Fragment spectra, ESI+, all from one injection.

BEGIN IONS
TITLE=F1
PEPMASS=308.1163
55.0551 424 C4H7+
56.0504 42 C3H6N+
58.9959 236 C2H3S+
74.0066 43 C2H4NS+
76.0223 999 C2H6NS+
83.0863 410 C6H11+
84.0451 265 C4H6NO+
86.0971 44 C5H12N+
86.9905 56 C3H3OS+
87.0083 47 C3H3O3+
88.0399 99 C3H6NO2+
100.0220 108 C4H6NS+
100.0397 45 C4H6NO2+
102.0014 111 C3H4NOS+
116.0167 148 C4H6NOS+
119.0495 41 C8H7O+
120.0116 63 C3H6NO2S+
122.0273 67 C3H8NO2S+
128.0346 163 C5H6NO3+
130.0499 88 C5H8NO3+
136.0756 41 C8H10NO+
141.0735 46 C8H13S+
142.0325 65 C6H8NOS+
144.0114 328 C5H6NO2S+
146.0453 44 C5H8NO4+
147.0442 107 C9H7O2+
148.0062 99 C4H6NO3S+
156.0292 68 C6H6NO4+
159.0839 423 C8H15OS+
162.0220 823 C5H8NO3S+
174.0398 605 C6H8NO5+
179.0486 288
190.0170 262 C6H8NO4S+
208.0277 252 C6H10NO5S+
233.0591 95
END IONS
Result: Ion formula probably C12H22NO6S+. (p = 0.59). CE 27.5.

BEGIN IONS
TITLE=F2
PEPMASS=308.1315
58.9959 126 C2H3S+
76.0223 145 C2H6NS+
84.0450 60 C4H6NO+
86.9906 90 C3H3OS+
100.0221 519 C4H6NS+
105.0009 144 C3H5O2S+
116.0168 27 C4H6NOS+
126.0377 23 C6H8NS+
132.0445 25 C8H6NO+
139.0214 43 C7H7OS+
144.0112 27 C5H6NO2S+
146.0271 556 C5H8NO2S+
147.0439 35 C9H7O2+
162.0221 55 C5H8NO3S+
165.0371 81 C9H9OS+
179.0488 56 C13H7O+
262.1258 38 C15H20NOS+ (CH2O2 lost)
308.1314 999 C16H22NO3S+ precursor
END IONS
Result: Likely formula C16H21NO3S ([M+H]+, ion C16H22NO3S+). (p = 0.81). CE 27.5.

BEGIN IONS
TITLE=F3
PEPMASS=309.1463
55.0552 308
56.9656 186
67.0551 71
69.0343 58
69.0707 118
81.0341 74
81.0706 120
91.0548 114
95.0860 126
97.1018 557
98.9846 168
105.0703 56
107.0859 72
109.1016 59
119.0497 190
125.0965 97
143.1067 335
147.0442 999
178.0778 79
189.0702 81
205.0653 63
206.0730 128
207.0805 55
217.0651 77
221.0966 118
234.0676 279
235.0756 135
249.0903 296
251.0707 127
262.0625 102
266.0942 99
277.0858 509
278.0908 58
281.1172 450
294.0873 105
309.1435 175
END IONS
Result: By mass alone: 143.1067 C8H15O2+, 125.0965 C8H13O+, 109.1016 C8H13+, 107.0859 C8H11+, 105.0703 C8H9+, 97.1018 C7H13+, 95.0860 C7H11+, 91.0548 C7H7+, 81.0341 C5H5O+. CE 27.5.

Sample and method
Organism listed for the study: Persicaria chinensis
Mass spectrometer: Q Exactive
Study: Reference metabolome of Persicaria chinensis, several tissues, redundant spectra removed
